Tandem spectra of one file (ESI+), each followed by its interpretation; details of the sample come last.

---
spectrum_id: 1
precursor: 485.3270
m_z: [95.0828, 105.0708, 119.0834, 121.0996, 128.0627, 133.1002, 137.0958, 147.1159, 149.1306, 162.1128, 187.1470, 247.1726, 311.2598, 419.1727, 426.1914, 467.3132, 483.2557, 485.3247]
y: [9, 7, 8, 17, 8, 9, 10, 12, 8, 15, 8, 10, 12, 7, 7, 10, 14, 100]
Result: Precursor loses H2O to 467.3132. Fragments with one fitting formula: 147.1159 C11H15+, 137.0958 C9H13O+, 133.1002 C10H13+. Retention time: 242 s.

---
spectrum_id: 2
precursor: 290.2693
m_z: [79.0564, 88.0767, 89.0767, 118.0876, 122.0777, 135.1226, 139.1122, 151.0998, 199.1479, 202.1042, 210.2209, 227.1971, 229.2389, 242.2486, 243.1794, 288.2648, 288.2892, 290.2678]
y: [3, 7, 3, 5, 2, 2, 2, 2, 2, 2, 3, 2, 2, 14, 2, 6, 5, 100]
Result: Composition C16H36NO3+; not identified further. This scan alone may not settle the call. Retention time: 242 s.

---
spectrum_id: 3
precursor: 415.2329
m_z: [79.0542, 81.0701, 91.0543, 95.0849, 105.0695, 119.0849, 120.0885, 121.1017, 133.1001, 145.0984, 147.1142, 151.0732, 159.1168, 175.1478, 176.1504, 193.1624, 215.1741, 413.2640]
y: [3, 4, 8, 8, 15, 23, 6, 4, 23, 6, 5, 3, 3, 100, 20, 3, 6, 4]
ion: [null, "C6H9+", "C7H7+", "C7H11+", "C8H9+", "C9H11+", null, null, "C10H13+", null, null, null, null, "C13H19+", null, null, null, null]
Result: Ion C21H35O8+, likely [M+H]+ of C21H34O8; structure open. (p = 0.87). Retention time: 244 s.
Candidates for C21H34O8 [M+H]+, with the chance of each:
- 0.11 CC(=O)OC(C)C=CC1=C(C)CC(OC2OC(CO)C(O)C(O)C2O)CC1(C)C (in silico)
- 0.89 none of these

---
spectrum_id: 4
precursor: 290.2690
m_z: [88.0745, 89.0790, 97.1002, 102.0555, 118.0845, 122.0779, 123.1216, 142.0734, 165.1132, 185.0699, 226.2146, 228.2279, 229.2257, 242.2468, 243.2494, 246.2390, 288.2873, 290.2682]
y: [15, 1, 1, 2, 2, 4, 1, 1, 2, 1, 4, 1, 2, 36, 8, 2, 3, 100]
ion: ["C4H10NO+", null, null, null, null, null, null, null, null, null, "C14H28NO+ loss of C2H8O2", null, null, "C15H32NO+ loss of CH4O2", null, null, null, "C16H36NO3+ (precursor)"]
Result: Composition C16H36NO3+; not identified further. This scan alone may not settle the call. (p = 0.95). Retention time: 243 s.
Candidates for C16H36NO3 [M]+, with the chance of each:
- 0.30 dodecyl-hydroxy-bis(2-hydroxyethyl)azanium, CCCCCCCCCCCC[N+](O)(CCO)CCO
- 0.70 none of these

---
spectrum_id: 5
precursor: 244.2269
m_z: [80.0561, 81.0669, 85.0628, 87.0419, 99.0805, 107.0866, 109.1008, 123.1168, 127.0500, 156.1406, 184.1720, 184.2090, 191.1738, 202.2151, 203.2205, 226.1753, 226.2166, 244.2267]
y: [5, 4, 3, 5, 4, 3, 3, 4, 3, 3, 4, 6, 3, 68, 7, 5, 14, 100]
ion: [null, null, null, null, "C6H11O+", null, "C8H13+", "C9H15+", null, null, null, null, null, "C12H28NO+ loss of C2H2O", null, null, "C14H28NO+ loss of H2O", "C14H30NO2+ (precursor)"]
Result: [M+H]+ of C14H29NO2; a weak lead is N-lauroylethanolamine, CCCCCCCCCCCC(=O)NCCO or something close to it. This scan alone may not settle the call. (p = 0.54). Retention time: 244 s.
Candidates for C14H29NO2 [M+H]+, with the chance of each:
- 0.19 N-lauroylethanolamine, CCCCCCCCCCCC(=O)NCCO
- 0.81 none of these

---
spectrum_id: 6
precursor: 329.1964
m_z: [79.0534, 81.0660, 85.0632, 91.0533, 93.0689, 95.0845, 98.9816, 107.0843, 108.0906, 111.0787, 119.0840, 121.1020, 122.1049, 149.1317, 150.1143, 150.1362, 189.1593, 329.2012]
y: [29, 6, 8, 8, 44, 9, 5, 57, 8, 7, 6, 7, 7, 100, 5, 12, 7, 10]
ion: ["C6H7+", null, null, "C7H7+", "C7H9+", "C7H11+", null, "C8H11+", null, null, "C9H11+", null, null, "C11H17+", null, null, null, null]
Result: Ion C17H29O6+, likely [M+H]+ of C17H28O6; structure open. Likely class: Carboxylic acids and derivatives. (p = 0.86). Retention time: 236 s.

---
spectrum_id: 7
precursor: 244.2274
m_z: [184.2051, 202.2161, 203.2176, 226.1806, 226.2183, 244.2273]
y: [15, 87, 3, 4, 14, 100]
ion: ["C12H26N+ loss of C2H4O2", "C12H28NO+ loss of C2H2O", null, null, null, "C14H30NO2+ (precursor)"]
Result: [M+H]+ of C14H29NO2; a weak lead is N-lauroylethanolamine, CCCCCCCCCCCC(=O)NCCO or something close to it. This scan alone may not settle the call. (p = 0.54). Retention time: 242 s.
Candidates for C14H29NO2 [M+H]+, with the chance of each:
- 0.19 N-lauroylethanolamine, CCCCCCCCCCCC(=O)NCCO
- 0.81 none of these

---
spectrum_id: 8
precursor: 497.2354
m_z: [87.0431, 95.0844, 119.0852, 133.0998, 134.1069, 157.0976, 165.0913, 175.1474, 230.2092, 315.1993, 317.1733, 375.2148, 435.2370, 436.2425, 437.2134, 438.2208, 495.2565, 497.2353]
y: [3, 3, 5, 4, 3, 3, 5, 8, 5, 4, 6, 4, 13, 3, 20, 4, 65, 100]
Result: Ion formula probably C23H38NaO10+. Another ion of the same compound would help confirm this. Retention time: 240 s.

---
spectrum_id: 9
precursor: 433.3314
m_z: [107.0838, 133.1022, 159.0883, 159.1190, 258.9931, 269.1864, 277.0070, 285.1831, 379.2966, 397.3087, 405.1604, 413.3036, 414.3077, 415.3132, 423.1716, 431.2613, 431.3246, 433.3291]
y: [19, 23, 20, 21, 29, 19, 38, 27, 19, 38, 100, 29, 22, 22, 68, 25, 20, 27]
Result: Ion formula probably C27H45O4+. Some main peaks are unassigned, so the spectrum may be mixed. Retention time: 240 s.

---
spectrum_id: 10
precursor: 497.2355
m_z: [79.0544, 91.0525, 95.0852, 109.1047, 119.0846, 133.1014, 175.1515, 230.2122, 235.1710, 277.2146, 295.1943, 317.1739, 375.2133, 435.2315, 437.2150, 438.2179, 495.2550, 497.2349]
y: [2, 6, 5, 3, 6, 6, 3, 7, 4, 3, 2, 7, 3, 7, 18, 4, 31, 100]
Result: Fragments with one fitting formula: 133.1014 C10H13+, 119.0846 C9H11+, 95.0852 C7H11+, 79.0544 C6H7+. Retention time: 238 s.

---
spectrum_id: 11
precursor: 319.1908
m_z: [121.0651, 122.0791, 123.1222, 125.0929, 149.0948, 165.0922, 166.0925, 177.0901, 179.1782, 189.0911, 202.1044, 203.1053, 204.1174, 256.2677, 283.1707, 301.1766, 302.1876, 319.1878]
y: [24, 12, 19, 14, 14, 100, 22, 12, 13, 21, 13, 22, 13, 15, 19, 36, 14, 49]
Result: Ion formula probably C19H27O4+. Retention time: 237 s.

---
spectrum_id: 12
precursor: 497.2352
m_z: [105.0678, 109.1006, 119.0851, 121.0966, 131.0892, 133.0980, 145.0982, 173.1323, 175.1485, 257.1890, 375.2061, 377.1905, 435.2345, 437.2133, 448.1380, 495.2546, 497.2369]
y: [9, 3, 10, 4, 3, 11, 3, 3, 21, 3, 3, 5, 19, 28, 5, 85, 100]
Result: Precursor loses C2H4O2 to 437.2133. Fragments with one fitting formula: 119.0851 C9H11+. Retention time: 243 s.

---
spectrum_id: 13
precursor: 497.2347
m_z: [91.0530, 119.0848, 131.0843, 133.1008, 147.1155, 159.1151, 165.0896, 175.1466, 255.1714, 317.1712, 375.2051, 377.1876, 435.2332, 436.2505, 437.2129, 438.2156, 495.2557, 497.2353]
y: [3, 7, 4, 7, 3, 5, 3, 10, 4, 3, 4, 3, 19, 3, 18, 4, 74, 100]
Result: Ion formula probably C23H38NaO10+. Retention time: 240 s.

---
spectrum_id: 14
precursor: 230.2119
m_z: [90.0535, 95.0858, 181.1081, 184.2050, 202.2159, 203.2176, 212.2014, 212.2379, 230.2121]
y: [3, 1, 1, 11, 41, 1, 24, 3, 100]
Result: Precursor loses H2O to 212.2014, CO to 202.2159, CH2O2 to 184.2050. Fragments with one fitting formula: 90.0535 C3H8NO2+. Retention time: 237 s.

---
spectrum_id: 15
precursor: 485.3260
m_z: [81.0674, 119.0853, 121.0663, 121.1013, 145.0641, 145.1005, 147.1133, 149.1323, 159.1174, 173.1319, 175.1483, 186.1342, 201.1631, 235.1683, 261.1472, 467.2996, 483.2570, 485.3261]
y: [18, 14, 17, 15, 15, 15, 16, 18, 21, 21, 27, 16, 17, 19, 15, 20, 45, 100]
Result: Composition C30H45O5+; not identified further. Retention time: 239 s.

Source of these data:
Organism: Homo sapiens
Instrument: maXis
Material: feces (swab extract)
Extract: 90% ethanol
Study: AMG 500 09202016
Accession: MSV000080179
